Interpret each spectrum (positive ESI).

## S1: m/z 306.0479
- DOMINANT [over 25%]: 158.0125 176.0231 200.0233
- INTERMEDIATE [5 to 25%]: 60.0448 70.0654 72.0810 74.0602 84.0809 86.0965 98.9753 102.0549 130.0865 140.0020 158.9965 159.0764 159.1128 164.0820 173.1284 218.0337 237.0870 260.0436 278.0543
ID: Reads as metal adduct ion. Observed at 0.4 min.

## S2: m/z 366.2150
- DOMINANT [over 25%]: 110.0713 [C5H8N3+] 178.1339 [C10H16N3+] 207.1130 [C11H15N2O2+] 223.1553 [C11H19N4O+] 251.1500 [C12H19N4O2+]
- INTERMEDIATE [5 to 25%]: 70.0660 [C4H8N+] 72.0811 [C4H10N+] 84.0453 [C4H6NO+] 84.0809 [C5H10N+] 86.0974 [C5H12N+] 116.0721 120.0808 [C8H10N+] 126.0566 138.0681 [C8H10O2+•] 188.0736 209.1431 224.1588 229.0976 235.1115 237.1341 [C11H17N4O2+] 252.1541 349.1459
ID: [M+H]+ of C17H27N5O4; a weak lead is CC(C)CC(N)C(=O)NC(Cc1cnc[nH]1)C(=O)N1CCCC1C(=O)O or something close to it. Observed at 0.8 min.

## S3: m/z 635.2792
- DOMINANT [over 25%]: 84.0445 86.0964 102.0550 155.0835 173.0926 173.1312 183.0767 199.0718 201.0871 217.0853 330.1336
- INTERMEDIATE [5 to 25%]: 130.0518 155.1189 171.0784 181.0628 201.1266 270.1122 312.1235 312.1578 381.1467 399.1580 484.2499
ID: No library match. No formula scored well. Fragments with one fitting formula: 155.1189 C8H15N2O+, 102.0550 C4H8NO2+, 86.0964 C5H12N+, 84.0445 C4H6NO+. Observed at 0.8 min.

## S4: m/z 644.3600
- DOMINANT [over 25%]: 72.0810 [C4H10N+] 101.0710 [C4H9N2O+] 129.0676 171.1492 [C9H19N2O+] 199.1475 [C15H19+] 256.1698 [C17H22NO+] 258.1081 357.1769 456.2448 [C20H34N5O7+]
- INTERMEDIATE [5 to 25%]: 70.0654 [C4H8N+] 86.0965 [C5H12N+] 102.0550 [C4H8NO2+] 157.0970 [C7H13N2O2+] 183.1157 [C14H15+] 189.1267 [C13H17O+] 201.0873 201.1267 [C14H17O+] 228.1341 [C10H18N3O3+] 229.1215 [C15H17O2+] 299.2124 [C19H27N2O+] 300.1598 [C18H22NO3+] 329.1822
ID: Likely formula C28H49N7O10 ([M+H]+, ion C28H50N7O10+). Observed at 1.8 min.
Possible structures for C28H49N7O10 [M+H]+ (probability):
CC(NC(=O)C(NC(=O)C(CCC(=O)O)NC(=O)C(C)NC(=O)CNC(=O)C(NC(=O)C(N)C(C)C)C(C)C)C(C)C)C(=O)O (in silico): 0.10
none of these: 0.90

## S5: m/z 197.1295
- DOMINANT [over 25%]: 67.0545 [C5H7+] 74.0966 [C4H12N+] 109.1013 [C8H13+ (loss of C2H4N2O2)] 137.0963 [C9H13O+ (loss of CH4N2O)] 139.1119 [C9H15O+ (loss of CH2N2O)] 154.1227 [C9H16NO+ (loss of HNCO)] 197.1294 [C10H17N2O2+ precursor]
- INTERMEDIATE [5 to 25%]: 56.0503 [C3H6N+] 61.0401 69.0702 [C5H9+] 70.0654 [C4H8N+] 72.0811 [C4H10N+] 79.0551 [C6H7+] 91.0552 [C7H7+] 93.0709 [C7H9+] 95.0864 [C7H11+] 100.0768 [C5H10NO+ (loss of C5H7NO)] 107.0867 [C8H11+ (loss of C2H6N2O2)] 119.0869 121.1027 135.1184 137.0602 [C8H9O2+ (loss of C2H8N2)]
ID: Best ion formula, uncertain: C10H17N2O2+. This ion alone may not settle the call. Observed at 2.3 min.

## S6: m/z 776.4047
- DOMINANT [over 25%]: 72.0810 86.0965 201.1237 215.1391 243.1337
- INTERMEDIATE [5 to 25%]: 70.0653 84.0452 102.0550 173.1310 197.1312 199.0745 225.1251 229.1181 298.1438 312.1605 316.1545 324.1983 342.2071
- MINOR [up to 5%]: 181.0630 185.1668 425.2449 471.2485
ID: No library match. No formula scored well. Fragments with one fitting formula: 102.0550 C4H8NO2+, 86.0965 C5H12N+, 84.0452 C4H6NO+, 72.0810 C4H10N+, 70.0653 C4H8N+. Observed at 2.3 min.

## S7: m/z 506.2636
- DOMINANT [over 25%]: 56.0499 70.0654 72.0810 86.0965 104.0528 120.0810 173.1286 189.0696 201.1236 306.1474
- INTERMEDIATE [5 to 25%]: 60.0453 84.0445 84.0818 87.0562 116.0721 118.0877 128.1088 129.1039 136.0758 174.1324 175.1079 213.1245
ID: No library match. No formula scored well. Fragments with one fitting formula: 120.0810 C8H10N+, 87.0562 C3H7N2O+, 86.0965 C5H12N+, 84.0818 C5H10N+, 84.0445 C4H6NO+, 72.0810 C4H10N+, 70.0654 C4H8N+, 60.0453 C2H6NO+, 56.0499 C3H6N+. Observed at 2.5 min.

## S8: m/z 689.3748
- DOMINANT [over 25%]: 72.0810 [C4H10N+] 86.0965 [C5H12N+] 227.0661 245.0764 344.1450
- INTERMEDIATE [5 to 25%]: 70.0654 [C4H8N+] 84.0445 [C4H6NO+] 102.0562 185.1654 [C10H21N2O+] 199.0747 [C13H11O2+] 199.1808 [C11H23N2O+] 213.1627 [C16H21+] 215.1035 215.1390 [C10H19N2O3+] 217.0819 227.1758 [C12H23N2O2+] 243.1377 [C16H19O2+] 246.0806 298.1392 [C13H20N3O5+] 326.1348 [C14H20N3O6+] 345.1492 457.2298
ID: Best ion formula, uncertain: C30H53N6O12+. Observed at 2.5 min.

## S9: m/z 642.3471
- DOMINANT [over 25%]: 70.0654 [C4H8N+] 86.0965 [C5H12N+] 146.1177 [C7H16NO2+] 155.0816 284.1235 [C14H20O6+•] 429.2348 [C18H37O11+]
- INTERMEDIATE [5 to 25%]: 72.0810 [C4H10N+] 84.0453 [C4H6NO+] 101.0713 102.0552 [C4H8NO2+] 127.0867 186.1240 187.0726 187.1106 [C13H15O+] 197.1290 225.1235 242.1542 [C16H20NO+] 256.1333 [C16H18NO2+] 257.1500 285.1266 325.1866 [C14H29O8+] 430.2377
ID: Best ion formula, uncertain: C32H52NO12+. The call may need more than this one scan. Observed at 2.5 min.
Possible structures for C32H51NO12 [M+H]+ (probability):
C[N+](C)(C)CC(CC(=O)[O-])OC(=O)CCCCCCCCCCCCc1cc(O)cc(OC2OC(C(=O)O)C(O)C(O)C2O)c1 (in silico): 0.11
none of these: 0.89

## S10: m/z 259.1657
- DOMINANT [over 25%]: 86.0965 [C5H12N+] 146.1176 [C7H16NO2+] 154.1228 [C9H16NO+] 223.1443 [C12H19N2O2+ (loss of 2 H2O)] 241.1546 [C12H21N2O3+ (loss of H2O)]
- INTERMEDIATE [5 to 25%]: 81.0707 [C6H9+] 95.0864 [C7H11+] 107.0504 119.0870 130.0517 133.1027 137.0979 139.1119 [C9H15O+] 156.1403 161.0963 [C11H13O+ (loss of CH10N2O3)] 172.1358 179.1091 180.1384 [C11H18NO+ (loss of CH5NO3)] 197.1180 [C11H17O3+ (loss of CH6N2O)] 224.1476 225.1152 242.1585
ID: Best ion formula, uncertain: C12H23N2O4+. Observed at 2.7 min.

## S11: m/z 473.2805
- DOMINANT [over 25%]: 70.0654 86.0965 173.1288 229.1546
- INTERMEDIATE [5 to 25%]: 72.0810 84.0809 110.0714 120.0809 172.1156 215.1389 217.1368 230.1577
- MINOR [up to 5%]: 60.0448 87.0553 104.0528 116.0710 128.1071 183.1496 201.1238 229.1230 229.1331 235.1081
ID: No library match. No formula scored well. Fragments with one fitting formula: 120.0809 C8H10N+, 86.0965 C5H12N+, 84.0809 C5H10N+, 72.0810 C4H10N+, 70.0654 C4H8N+. Observed at 2.7 min.

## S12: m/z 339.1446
- DOMINANT [over 25%]: 153.0910 [C9H13O2+] 293.1378 [C16H21O5+ (loss of CH2O2)]
- INTERMEDIATE [5 to 25%]: 81.0700 [C6H9+] 93.0708 [C7H9+] 95.0864 [C7H11+] 105.0710 [C8H9+] 107.0855 [C8H11+] 109.1013 [C8H13+] 116.0717 119.0869 135.0823 137.0616 145.1029 154.0945 177.0573 187.1513 215.1068 [C14H15O2+] 229.1261 247.1367 275.1274 [C16H19O4+ (loss of CH2O2 + H2O)] 294.1469 323.1487
ID: Likely formula C17H22O7 ([M+H]+, ion C17H23O7+). Observed at 3.2 min.

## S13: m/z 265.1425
- DOMINANT [over 25%]: 105.0336 [C7H5O+] 107.0492 [C7H7O+] 111.0442 [C6H7O2+] 133.0667 219.1380 [C14H19O2+ (loss of CH2O2)]
- INTERMEDIATE [5 to 25%]: 93.0709 [C7H9+] 97.0295 [C5H5O2+] 105.0712 121.0663 121.1014 [C9H13+] 135.0822 147.0806 [C10H11O+] 157.1013 [C12H13+] 159.0805 [C11H11O+] 159.1169 [C12H15+] 173.0987 173.1353 183.1199 191.1440 [C13H19O+ (loss of C2H2O3)] 201.1278 [C14H17O+ (loss of CH2O2 + H2O)] 220.1413 237.1487 [C14H21O3+ (loss of CO)]
ID: Likely formula C15H20O4 ([M+H]+, ion C15H21O4+). Observed at 3.2 min.

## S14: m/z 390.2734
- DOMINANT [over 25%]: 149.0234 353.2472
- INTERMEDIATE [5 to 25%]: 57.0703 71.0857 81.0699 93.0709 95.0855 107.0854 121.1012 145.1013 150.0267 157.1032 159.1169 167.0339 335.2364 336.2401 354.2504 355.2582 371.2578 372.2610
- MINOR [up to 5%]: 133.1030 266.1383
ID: Best ion formula, uncertain: C24H37O4+. The selected precursor is its M+1 isotope peak. Observed at 3.4 min.

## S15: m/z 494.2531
- DOMINANT [over 25%]: 95.0857 [C7H11+] 126.0221 [C2H8NO3S+] 209.1360 [C13H21S+] 333.2274 [C17H33O6+] 335.2359 [C24H31O+]
- INTERMEDIATE [5 to 25%]: 70.0660 [C4H8N+] 81.0708 [C6H9+] 86.0974 [C5H12N+] 106.0512 107.0867 [C8H11+] 109.1024 133.1032 147.1188 159.1188 171.1186 185.1353 [C11H21S+] 210.1402 325.2590 351.2321 [C24H31O2+] 353.2462 [C24H33O2+] 476.2559 478.2712
ID: Best ion formula, uncertain: C26H40NO6S+. Observed at 3.6 min.

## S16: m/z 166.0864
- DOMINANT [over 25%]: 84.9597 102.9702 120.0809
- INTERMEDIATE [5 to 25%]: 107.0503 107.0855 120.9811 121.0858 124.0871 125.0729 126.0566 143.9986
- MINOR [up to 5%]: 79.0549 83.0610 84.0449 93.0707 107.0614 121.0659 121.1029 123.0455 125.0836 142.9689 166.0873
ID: Composition C9H12NO2+; not identified further. Much of the strong signal is not assigned to this ion. Observed at 3.8 min.

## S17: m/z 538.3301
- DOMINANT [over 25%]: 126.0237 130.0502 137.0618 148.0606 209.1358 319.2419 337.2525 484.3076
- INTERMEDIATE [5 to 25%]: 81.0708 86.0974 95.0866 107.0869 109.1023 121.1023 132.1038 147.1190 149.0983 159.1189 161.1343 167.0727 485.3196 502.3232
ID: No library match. No formula scored well. Fragments with one fitting formula: 130.0502 C5H8NO3+, 121.1023 C9H13+, 109.1023 C8H13+, 95.0866 C7H11+, 86.0974 C5H12N+, 81.0708 C6H9+. Observed at 3.9 min.

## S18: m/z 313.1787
- DOMINANT [over 25%]: 159.0804 [C11H11O+] 185.0963 [C13H13O+] 313.1794 [C20H25O3+ precursor]
- INTERMEDIATE [5 to 25%]: 95.0856 [C7H11+] 133.1013 [C10H13+] 145.0649 [C10H9O+] 145.1013 [C11H13+] 157.1011 [C12H13+] 158.1173 160.0840 186.0997 197.0965 [C14H13O+] 211.1119 [C15H15O+] 267.1739 [C19H23O+ (loss of CH2O2)] 269.1895 [C19H25O+ (loss of CO2)]
- MINOR [up to 5%]: 81.0699 [C6H9+] 119.0856 [C9H11+] 147.0807 [C10H11O+] 171.1166 [C13H15+] 251.1783 [C19H23+ (loss of CH2O3)] 252.1503 268.1773
ID: Likely formula C20H24O3 ([M+H]+, ion C20H25O3+). Observed at 4.1 min.
Possible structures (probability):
C=C(C)c1ccc2c(c1)C(=O)CC1C(C)(C(=O)O)CCCC21C as [M+H]+ (in silico): 0.09
15-Hydroxy-7-oxodehydroabietic acid, CC(C)(O)c1ccc2c(c1)C(=O)CC1C(C)(C(=O)O)CCCC21C as [M+H-H2O]+: 0.08
none of these: 0.83

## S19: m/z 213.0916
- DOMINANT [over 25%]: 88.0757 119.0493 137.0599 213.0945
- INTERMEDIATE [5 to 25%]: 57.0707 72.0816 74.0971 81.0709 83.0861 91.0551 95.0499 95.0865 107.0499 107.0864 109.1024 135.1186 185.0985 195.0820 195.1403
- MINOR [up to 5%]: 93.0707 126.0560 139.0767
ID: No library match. No formula scored well. Mass differences fit H2O to 195.0820. Fragments with one fitting formula: 109.1024 C8H13+, 107.0864 C8H11+, 107.0499 C7H7O+, 95.0499 C6H7O+, 93.0707 C7H9+, 91.0551 C7H7+, 88.0757 C4H10NO+, 81.0709 C6H9+, 74.0971 C4H12N+, 72.0816 C4H10N+, 57.0707 C4H9+. Observed at 4.7 min.

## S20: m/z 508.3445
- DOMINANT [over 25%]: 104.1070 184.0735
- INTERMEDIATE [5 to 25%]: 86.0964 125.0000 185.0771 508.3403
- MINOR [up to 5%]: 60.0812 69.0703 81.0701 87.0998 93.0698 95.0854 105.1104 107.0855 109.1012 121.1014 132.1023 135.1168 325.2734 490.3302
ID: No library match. No formula scored well. Fragments with one fitting formula: 104.1070 C5H14NO+, 86.0964 C5H12N+. Observed at 5.1 min.

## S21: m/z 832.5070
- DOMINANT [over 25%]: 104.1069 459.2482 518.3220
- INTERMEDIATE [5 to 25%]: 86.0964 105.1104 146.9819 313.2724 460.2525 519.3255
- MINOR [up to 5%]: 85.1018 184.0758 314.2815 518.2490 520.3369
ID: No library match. No formula scored well. Fragments with one fitting formula: 104.1069 C5H14NO+, 86.0964 C5H12N+. Observed at 5.2 min.

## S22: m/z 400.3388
- DOMINANT [over 25%]: 72.0810 [C4H10N+] 118.0863 [C5H12NO2+] 137.0460 149.0962 [C10H13O+]
- INTERMEDIATE [5 to 25%]: 67.0545 [C5H7+] 69.0701 [C5H9+] 81.0700 [C6H9+] 83.0856 [C6H11+] 85.0285 [C4H5O2+] 93.0699 [C7H9+] 95.0855 [C7H11+] 107.0868 109.1012 [C8H13+] 121.1028 135.1170 [C10H15+] 149.1326 [C11H17+] 163.1504 191.0041 323.2733 359.2942 383.3334 400.3388 [C23H46NO4+ precursor]
ID: Composition C23H46NO4+; not identified further. Likely class: Carboxylic acids and derivatives. Observed at 5.4 min.

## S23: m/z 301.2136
- DOMINANT [over 25%]: 57.0703 [C4H9+] 69.0701 [C5H9+] 71.0857 [C5H11+] 81.0700 [C6H9+] 83.0856 [C6H11+] 85.1012 [C6H13+] 93.0699 [C7H9+] 95.0854 [C7H11+] 97.1011 [C7H13+] 107.0854 [C8H11+] 109.1012 [C8H13+] 121.1012 [C9H13+] 123.1169 [C9H15+] 133.1013 [C10H13+] 135.1169 [C10H15+] 149.1326 [C11H17+] 173.1326 [C13H17+] 180.1018 247.2417 255.2101 265.2517 301.2144 [C18H30NaO2+ precursor]
ID: Best ion formula, uncertain: C18H30NaO2+. Observed at 5.4 min.

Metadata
Source: Mus musculus
Acquired on: Q-Exactive
Preparation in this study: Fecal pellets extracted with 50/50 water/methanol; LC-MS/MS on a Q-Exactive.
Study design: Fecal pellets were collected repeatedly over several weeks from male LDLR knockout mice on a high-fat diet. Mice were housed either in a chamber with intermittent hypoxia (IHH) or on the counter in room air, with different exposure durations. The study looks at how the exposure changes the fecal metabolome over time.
Treatment: room air control
Time: collection 15
Extract: 50/50 water/methanol
Medium: high-fat diet
Latitude and longitude as deposited: 32.84 N, 117.26 W
Material: feces
Dose: 8 weeks
Cage: 3
Genotype: LDLR knockout
Setting: On counter
Dataset: Mouse Fecal Metabolites
